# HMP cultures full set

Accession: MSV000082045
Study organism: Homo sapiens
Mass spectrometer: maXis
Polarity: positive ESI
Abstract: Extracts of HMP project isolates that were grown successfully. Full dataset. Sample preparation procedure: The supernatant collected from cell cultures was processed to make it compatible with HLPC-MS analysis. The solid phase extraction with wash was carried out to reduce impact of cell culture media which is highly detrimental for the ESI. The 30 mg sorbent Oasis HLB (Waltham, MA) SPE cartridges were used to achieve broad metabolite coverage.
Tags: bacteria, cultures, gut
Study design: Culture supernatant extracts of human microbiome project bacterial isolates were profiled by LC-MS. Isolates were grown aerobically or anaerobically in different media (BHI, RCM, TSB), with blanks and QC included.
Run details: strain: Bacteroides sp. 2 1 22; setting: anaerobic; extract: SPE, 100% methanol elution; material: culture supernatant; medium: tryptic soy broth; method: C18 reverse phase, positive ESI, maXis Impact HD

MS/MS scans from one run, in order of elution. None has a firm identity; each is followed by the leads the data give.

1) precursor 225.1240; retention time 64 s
    84.043/26% <C4H6NO+ (C7H11NO2 lost)>
    84.081/12% <C5H10N+ (C6H7NO3 lost)>
    86.097/56% <C5H12N+ (C6H5NO3 lost)>
    110.070/10%
    129.067/11%
    134.101/12%
    141.103/26% <C7H13N2O+ (C4H4O2 lost)>
    144.083/16%
    151.121/16%
    155.083/12%
    161.106/13% <C10H13N2+ (CH2O2 + H2O lost)>
    182.987/12%
    197.129/100% <C10H17N2O2+ (CO lost)>
    225.122/45% <precursor>
Call: Ion formula probably C11H17N2O3+. Confidence 0.84.
Possible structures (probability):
- Pyroglutamylleucine, CC(C)CC(NC(=O)C1CCC(=O)N1)C(=O)O as [M+H-H2O]+: 0.14
- N-[(3S)-1-(cyclopropanecarbonyl)-2-oxoazepan-3-yl]formamide, O=CNC1CCCCN(C(=O)C2CC2)C1=O as [M+H]+: 0.03
- other: 0.83

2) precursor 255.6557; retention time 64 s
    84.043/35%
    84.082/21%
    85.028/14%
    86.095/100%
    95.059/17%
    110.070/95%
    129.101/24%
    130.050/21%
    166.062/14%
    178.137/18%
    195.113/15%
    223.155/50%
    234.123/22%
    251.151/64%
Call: Formula: undetermined. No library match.

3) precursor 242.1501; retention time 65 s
    84.044/17% <C4H6NO+ (C7H14N2O2 lost)>
    84.081/4%
    86.096/41% <C5H12N+ (C6H8N2O3 lost)>
    110.072/4% <C5H8N3+ (C6H12O3 lost)>
    129.066/7% <C5H9N2O2+ (C6H11NO lost)>
    129.104/3%
    156.076/2%
    197.129/71% <C10H17N2O2+ (CH3NO lost)>
    198.133/4%
    225.124/100% <C11H17N2O3+ (NH3 lost)>
    226.128/11%
    242.150/6% <precursor>
Call: [M+H]+ of C11H19N3O3; a weak lead is CC(C)CC1NC(=O)C(CCC(N)=O)NC1=O or something close to it. Confidence 0.63.
Possible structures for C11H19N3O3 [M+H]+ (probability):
- CC(C)CC1NC(=O)C(CCC(N)=O)NC1=O: 0.63
- 3-(5-butan-2-yl-3,6-dioxopiperazin-2-yl)propanamide, CCC(C)C1NC(=O)C(CCC(N)=O)NC1=O (in silico): 0.03
- other: 0.34

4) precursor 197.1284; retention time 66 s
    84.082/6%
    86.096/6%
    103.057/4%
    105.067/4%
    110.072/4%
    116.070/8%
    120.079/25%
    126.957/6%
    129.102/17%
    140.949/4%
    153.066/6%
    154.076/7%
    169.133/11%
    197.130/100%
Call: Ion formula probably C10H17N2O2+.

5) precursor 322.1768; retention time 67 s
    84.083/2%
    86.097/3%
    103.054/3%
    120.081/100% <C8H10N+>
    121.084/8%
    219.150/47% <C13H19N2O+ (C3H5NO3 lost)>
    220.153/7%
    223.109/48% <C11H15N2O3+ (C5H9NO lost)>
    224.112/5%
    244.167/2%
    247.146/14% <C14H19N2O2+ (C2H5NO2 lost)>
    248.148/3%
    322.176/3% <precursor>
Call: Likely Val-Phe-Gly, CC(C)C(N)C(=O)NC(Cc1ccccc1)C(=O)NCC(=O)O or a close isomer (C16H23N3O4, [M+H]+). Likely class: Polypeptides. Confidence 0.79.
Possible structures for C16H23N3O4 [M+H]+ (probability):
- Val-Phe-Gly, CC(C)C(N)C(=O)NC(Cc1ccccc1)C(=O)NCC(=O)O: 0.79
- other: 0.21

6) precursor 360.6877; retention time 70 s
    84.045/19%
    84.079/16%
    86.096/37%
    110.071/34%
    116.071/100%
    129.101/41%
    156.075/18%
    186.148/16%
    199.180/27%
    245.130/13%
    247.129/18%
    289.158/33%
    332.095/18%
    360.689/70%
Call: Fragments with one fitting formula: 116.071 C5H10NO2+, 86.096 C5H12N+, 84.045 C4H6NO+. Formula: undetermined. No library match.

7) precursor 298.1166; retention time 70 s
    84.045/13% <C4H6NO+>
    84.080/25% <C5H10N+>
    86.096/34% <C5H12N+>
    110.072/23% <C5H8N3+ (C9H9NaO3 lost)>
    116.070/32% <C5H10NO2+ (C9H7N2NaO lost)>
    129.102/13% <C6H13N2O+ (C8H4NNaO2 lost)>
    136.077/13% <C8H10NO+ (C6H7N2NaO2 lost)>
    144.081/14% <C10H10N+ (C4H7N2NaO3 lost)>
    169.099/13%
    178.090/22%
    187.111/12% <C13H15O+ (CH2N3NaO2 lost)>
    198.118/13%
    229.153/15%
    298.116/100% <precursor>
Call: C14H17N3NaO3+; most likely C14H17N3O3 as [M+Na]+. No structure assigned. This ion alone may not settle the call. Confidence 0.75.

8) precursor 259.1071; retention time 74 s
    84.045/23% <C4H6NO+ (C10H9NO2 lost)>
    84.080/38% <C5H10N+ (C9H5NO3 lost)>
    86.096/77%
    102.060/13%
    110.072/23%
    112.088/13%
    118.065/18% <C8H8N+ (C6H7NO3 lost)>
    120.080/100% <C8H10N+ (C6H5NO3 lost)>
    121.083/14%
    129.107/20%
    130.049/17% <C5H8NO3+ (C9H7N lost)>
    175.086/13% <C10H11N2O+ (C4H4O2 lost)>
    231.109/28%
    253.166/22%
Call: C14H15N2O3+; most likely C14H14N2O3 as [M+H]+. No structure assigned. A better scan would help confirm this. Confidence 0.77.

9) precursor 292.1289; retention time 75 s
    84.082/11% <C5H10N+>
    86.097/16% <C5H12N+>
    110.069/9%
    115.051/13% <C4H7N2O2+ (C10H11NO2 lost)>
    118.067/19%
    120.077/16% <C3H10N3O2+ (C11H8O2 lost)>
    136.074/12% <C8H10NO+ (C6H8N2O3 lost)>
    146.059/24% <C9H8NO+ (C5H10N2O3 lost)>
    159.094/15%
    188.072/100% <C11H10NO2+ (C3H8N2O2 lost)>
    189.081/14%
    205.098/76% <C11H13N2O2+ (C3H5NO2 lost)>
    246.131/18%
    292.133/21%
Call: Likely NC(CO)C(=O)NC(Cc1c[nH]c2ccccc12)C(=O)O or a close isomer (C14H17N3O4, [M+H]+). Likely class: Carboxylic acids and derivatives. Confidence 0.70.
Possible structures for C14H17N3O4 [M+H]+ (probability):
- NC(CO)C(=O)NC(Cc1c[nH]c2ccccc12)C(=O)O: 0.70
- NC(COC(=O)C(N)Cc1c[nH]c2ccccc12)C(=O)O: 0.04
- other: 0.26

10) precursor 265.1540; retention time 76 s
    84.079/7%
    86.097/17% <C5H12N+ (C9H9NO3 lost)>
    87.102/4%
    103.052/4%
    110.069/5%
    116.067/3%
    118.068/3%
    120.080/100% <C8H10N+ (C6H11NO3 lost)>
    121.081/10%
    157.132/10%
    219.153/4%
    226.164/3%
    244.162/8%
    245.168/3%
Call: C14H21N2O3+; most likely C14H20N2O3 as [M+H]+. No structure assigned. A better scan would help confirm this. Confidence 0.90.

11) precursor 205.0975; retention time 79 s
    103.052/5%
    114.040/7%
    118.065/5% <C8H8N+ (C3H5NO2 lost)>
    120.081/100% <C8H10N+ (C3H3NO2 lost)>
    121.087/10%
    131.049/11% <C9H7O+ (C2H6N2O lost)>
    132.081/12% <C9H10N+ (C2H3NO2 lost)>
    134.099/4%
    146.059/5%
    160.077/5%
    177.102/21% <C10H13N2O+ (CO lost)>
    178.060/4%
    188.073/16%
    205.097/57% <precursor>
Call: Composition C11H13N2O2+; not identified further. A better scan would help confirm this. Confidence 0.98.
Possible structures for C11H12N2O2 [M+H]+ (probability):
- O=C1CNC(=O)C(Cc2ccccc2)N1: 0.23
- other: 0.77

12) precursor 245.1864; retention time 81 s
    84.080/3%
    86.097/100% <C5H12N+ (C7H13NO3 lost)>
    87.100/10%
    116.072/2%
    120.079/2%
    132.100/3%
    156.078/2%
    217.129/2%
    245.188/17% <precursor>
Call: Likely H-Ile-Leu-OH, CCC(C)C(N)C(=O)NC(CC(C)C)C(=O)O or a close isomer (C12H24N2O3, [M+H]+). Confidence 0.79.
Possible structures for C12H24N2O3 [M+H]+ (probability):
- Leucylleucine, CC(C)CC(N)C(=O)NC(CC(C)C)C(=O)O: 0.30
- H-Leu-Ile-OH, CCC(C)C(NC(=O)C(N)CC(C)C)C(=O)O: 0.08
- H-Ile-Leu-OH, CCC(C)C(N)C(=O)NC(CC(C)C)C(=O)O: 0.06
- Isoleucylisoleucine, CCC(C)C(N)C(=O)NC(C(=O)O)C(C)CC: 0.04
- other: 0.52

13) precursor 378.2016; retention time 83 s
    116.070/90% <C5H10NO2+>
    117.074/3%
    119.049/5% <C8H7O+>
    136.075/74% <C8H10NO+>
    137.078/6%
    235.144/100% <C13H19N2O2+ (C6H9NO3 lost)>
    236.147/12%
    263.139/39% <C14H19N2O3+ (C5H9NO2 lost)>
    264.142/5%
    279.134/19% <C14H19N2O4+ (C5H9NO lost)>
Call: Likely Tyr-Val-Pro, CC(C)C(NC(=O)C(N)Cc1ccc(O)cc1)C(=O)N1CCCC1C(=O)O or a close isomer (C19H27N3O5, [M+H]+). Confidence 0.70.
Possible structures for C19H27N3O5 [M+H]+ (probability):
- Tyr-Val-Pro, CC(C)C(NC(=O)C(N)Cc1ccc(O)cc1)C(=O)N1CCCC1C(=O)O: 0.70
- Val-Tyr-Pro, CC(C)C(N)C(=O)NC(Cc1ccc(O)cc1)C(=O)N1CCCC1C(=O)O: 0.12
- other: 0.18

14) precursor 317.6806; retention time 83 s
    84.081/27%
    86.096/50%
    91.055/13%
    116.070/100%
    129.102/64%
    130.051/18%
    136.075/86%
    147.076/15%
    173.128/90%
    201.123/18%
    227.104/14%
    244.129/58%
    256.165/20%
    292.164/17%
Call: Fragments with one fitting formula: 116.070 C5H10NO2+, 91.055 C7H7+, 86.096 C5H12N+, 84.081 C5H10N+. Formula: undetermined. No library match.

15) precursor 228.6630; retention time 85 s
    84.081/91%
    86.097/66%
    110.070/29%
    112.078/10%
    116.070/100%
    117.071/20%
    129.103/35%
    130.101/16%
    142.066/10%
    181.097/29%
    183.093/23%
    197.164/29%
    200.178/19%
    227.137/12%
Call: Formula: undetermined. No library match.

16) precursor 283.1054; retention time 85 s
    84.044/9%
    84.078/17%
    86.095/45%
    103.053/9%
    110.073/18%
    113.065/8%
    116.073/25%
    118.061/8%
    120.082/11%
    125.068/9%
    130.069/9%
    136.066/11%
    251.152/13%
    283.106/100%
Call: Composition C14H16N2NaO3+; not identified further. This ion alone may not settle the call.

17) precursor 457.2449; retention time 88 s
    84.081/7% <C5H10N+>
    107.050/8% <C7H7O+>
    116.070/6% <C5H10NO2+>
    129.102/11% <C6H13N2O+>
    136.076/20% <C8H10NO+>
    154.074/8%
    155.081/6% <C7H11N2O2+>
    197.128/53% <C10H17N2O2+>
    198.131/7%
    229.152/6%
    261.123/100% <C14H17N2O3+ (C10H16N2O2 lost)>
    262.127/13%
    341.255/13%
    360.690/12%
Call: [M+H]+ of C24H32N4O5; a weak lead is Mabetailiamide, CC(C)C1NC(=O)C2CCCN2C(=O)C(Cc2ccc(O)cc2)NC(=O)C2CCCN2C1=O or something close to it. Likely class: Carboxylic acids and derivatives. Confidence 0.54.
Possible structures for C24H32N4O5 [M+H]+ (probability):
- Mabetailiamide, CC(C)C1NC(=O)C2CCCN2C(=O)C(Cc2ccc(O)cc2)NC(=O)C2CCCN2C1=O: 0.54
- other: 0.46

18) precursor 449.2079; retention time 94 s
    104.053/49% <C4H10NS+>
    116.071/42% <C5H10NO2+>
    130.087/27% <C6H12NO2+>
    136.076/35% <C8H10NO+>
    173.093/43% <C7H13N2O3+>
    175.108/23% <C7H15N2O3+>
    185.094/30% <C11H11N3+•>
    203.104/28% <C8H15N2O4+>
    244.129/33% <C10H18N3O4+>
    247.114/50% <C15H19OS+>
    261.124/55%
    316.131/30%
    317.683/100%
    318.186/34%
Call: C18H33N4O7S+; most likely C18H32N4O7S as [M+H]+. No structure assigned. Confidence 0.90.
Possible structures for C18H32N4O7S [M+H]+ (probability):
- CSCCC(NC(=O)C(NC(=O)C(N)C(C)O)C(C)O)C(=O)N1CCCC1C(=O)O: 0.47
- other: 0.53

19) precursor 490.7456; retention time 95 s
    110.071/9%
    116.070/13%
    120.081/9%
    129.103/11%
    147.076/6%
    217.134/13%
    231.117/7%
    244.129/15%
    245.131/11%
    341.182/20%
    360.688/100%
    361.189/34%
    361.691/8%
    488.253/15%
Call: Fragments with one fitting formula: 147.076 C5H11N2O3+, 120.081 C8H10N+, 116.070 C5H10NO2+. Formula: undetermined. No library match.

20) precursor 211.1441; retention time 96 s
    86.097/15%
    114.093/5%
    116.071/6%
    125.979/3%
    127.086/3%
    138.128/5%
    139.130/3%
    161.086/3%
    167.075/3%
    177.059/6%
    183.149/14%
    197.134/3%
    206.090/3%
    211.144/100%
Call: Composition C11H19N2O2+; not identified further.

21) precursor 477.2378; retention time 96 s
    84.958/11%
    150.055/12% <C8H8NO2+>
    151.062/11% <C6H7N4O+>
    157.098/10% <C7H13N2O2+>
    168.064/13%
    214.055/20%
    229.155/100% <C11H21N2O3+>
    230.113/10% <C9H16N3O4+>
    230.158/14%
    249.090/36%
    280.097/14% <C9H18N3O5S+ (C11H19NO2 lost)>
    283.104/39% <C11H15N4O5+ (C9H22O2S lost)>
    299.091/13% <C9H19N2O7S+ (C11H18N2 lost)>
    317.103/15%
Call: C20H37N4O7S+; most likely C20H36N4O7S as [M+H]+. No structure assigned. Confidence 0.72.

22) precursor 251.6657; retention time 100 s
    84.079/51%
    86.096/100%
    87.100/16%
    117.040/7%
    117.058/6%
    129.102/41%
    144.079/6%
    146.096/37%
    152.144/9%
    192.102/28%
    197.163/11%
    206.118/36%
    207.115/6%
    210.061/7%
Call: Formula: undetermined. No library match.

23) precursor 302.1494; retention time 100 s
    86.096/28% <C5H12N+>
    110.070/8%
    116.069/18% <C5H10NO2+ (C11H10N2O lost)>
    120.079/5%
    125.070/7% <C6H9N2O+ (C10H11NO2 lost)>
    130.064/8% <C9H8N+ (C7H12N2O3 lost)>
    132.080/5% <C9H10N+ (C7H10N2O3 lost)>
    157.134/26%
    185.130/7%
    188.071/22% <C11H10NO2+ (C5H10N2O lost)>
    189.074/8%
    205.096/26% <C11H13N2O2+ (C5H7NO lost)>
    261.121/5% <C14H17N2O3+ (C2H3N lost)>
    302.150/100% <precursor>
Call: [M+H]+ of C16H19N3O3; a weak lead is prolyltryptophan, O=C(O)C(Cc1c[nH]c2ccccc12)NC(=O)C1CCCN1 or something close to it. Confidence 0.50.
Possible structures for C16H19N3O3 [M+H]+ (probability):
- prolyltryptophan, O=C(O)C(Cc1c[nH]c2ccccc12)NC(=O)C1CCCN1: 0.42
- other: 0.58

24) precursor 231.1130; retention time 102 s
    84.081/14% <C5H10N+ (C8H5NO2 lost)>
    86.094/23%
    112.112/13%
    117.070/11% <C9H9+ (C4H6N2O2 lost)>
    130.064/15% <C9H8N+ (C4H7NO2 lost)>
    143.074/32% <C10H9N+•>
    158.096/100% <C11H12N+ (C2H3NO2 lost)>
    159.096/8%
    167.077/12%
    185.108/8% <C12H13N2+ (CH2O2 lost)>
    186.149/64%
    188.071/8% <C11H10NO2+ (C2H5N lost)>
    214.083/18%
    231.114/27% <precursor>
Call: C13H15N2O2+; most likely C13H14N2O2 as [M+H]+. No structure assigned. Confidence 0.87.
Possible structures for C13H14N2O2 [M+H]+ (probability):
- N-[2-(2-methyl-1H-indol-3-yl)ethyl]-2-oxoacetamide, Cc1[nH]c2ccccc2c1CCNC(=O)C=O: 0.38
- Tetrahydroharman-3-carboxylic acid, CC1NC(C(=O)O)Cc2c1[nH]c1ccccc21: 0.04
- other: 0.58

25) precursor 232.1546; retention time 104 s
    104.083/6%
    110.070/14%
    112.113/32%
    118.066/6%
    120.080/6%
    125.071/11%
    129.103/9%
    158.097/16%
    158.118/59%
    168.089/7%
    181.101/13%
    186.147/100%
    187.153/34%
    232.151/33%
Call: Composition C11H22NO4+; not identified further. A better scan would help confirm this.

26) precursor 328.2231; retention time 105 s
    86.096/81% <C5H12N+>
    87.100/4%
    103.053/3%
    110.072/4% <C5H8N3+>
    116.070/100% <C5H10NO2+>
    116.159/3%
    136.076/6% <C8H10NO+ (C8H20N2O3 lost)>
    185.165/93% <C10H21N2O+ (C6H9NO3 lost)>
    186.167/7%
    211.147/4%
    213.160/48% <C11H21N2O2+ (C5H9NO2 lost)>
    214.163/10%
    215.137/7% <C10H19N2O3+ (C6H11NO lost)>
    229.157/5%
Call: [M+H]+ of C16H29N3O4; a weak lead is Leu-Val-Pro, CC(C)CC(N)C(=O)NC(C(=O)N1CCCC1C(=O)O)C(C)C or something close to it. Confidence 0.52.
Possible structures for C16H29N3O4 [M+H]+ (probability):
- Ile-Val-Pro, CCC(C)C(N)C(=O)NC(C(=O)N1CCCC1C(=O)O)C(C)C: 0.10
- Val-Ile-Pro, CCC(C)C(NC(=O)C(N)C(C)C)C(=O)N1CCCC1C(=O)O: 0.08
- Leu-Val-Pro, CC(C)CC(N)C(=O)NC(C(=O)N1CCCC1C(=O)O)C(C)C: 0.06
- Val-Leu-Pro, CC(C)CC(NC(=O)C(N)C(C)C)C(=O)N1CCCC1C(=O)O: 0.04
- other: 0.72

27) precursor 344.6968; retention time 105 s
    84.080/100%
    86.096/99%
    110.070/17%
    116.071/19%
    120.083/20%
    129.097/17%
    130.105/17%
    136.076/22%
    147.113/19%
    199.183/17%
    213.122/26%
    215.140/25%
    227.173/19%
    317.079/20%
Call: Fragments with one fitting formula: 116.071 C5H10NO2+, 86.096 C5H12N+, 84.080 C5H10N+. Formula: undetermined. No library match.

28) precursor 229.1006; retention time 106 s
    84.044/2%
    104.052/3%
    125.071/26% <C6H9N2O+ (C4H8OS lost)>
    126.074/3%
    153.102/7% <C8H13N2O+ (C2H4OS lost)>
    181.097/100% <C9H13N2O2+ (CH4S lost)>
    182.100/9%
    229.101/43% <precursor>
Call: [M+H]+ of C10H16N2O2S; a weak lead is cyclo(methionylpropyl), CSCCC1NC(=O)C2CCCN2C1=O or something close to it. Confidence 0.60.
Possible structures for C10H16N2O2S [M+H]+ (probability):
- cyclo(methionylpropyl), CSCCC1NC(=O)C2CCCN2C1=O: 0.60
- other: 0.40

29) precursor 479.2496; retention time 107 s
    86.096/15% <C5H12N+>
    136.076/35% <C8H10NO+>
    183.149/30% <C10H19N2O+>
    203.103/90% <C8H15N2O4+>
    211.144/19% <C11H19N2O2+>
    249.161/15% <C14H21N2O2+>
    251.081/100% <C15H11N2O2+>
    252.089/13%
    269.113/12% <C12H17N2O5+>
    270.144/14% <C12H20N3O4+>
    277.154/9% <C15H21N2O3+>
    284.159/16% <C13H22N3O4+ (C10H13NO3 lost)>
    364.230/9%
    479.248/21% <precursor>
Call: C23H35N4O7+; most likely C23H34N4O7 as [M+H]+. No structure assigned. A better scan would help confirm this. Confidence 0.92.
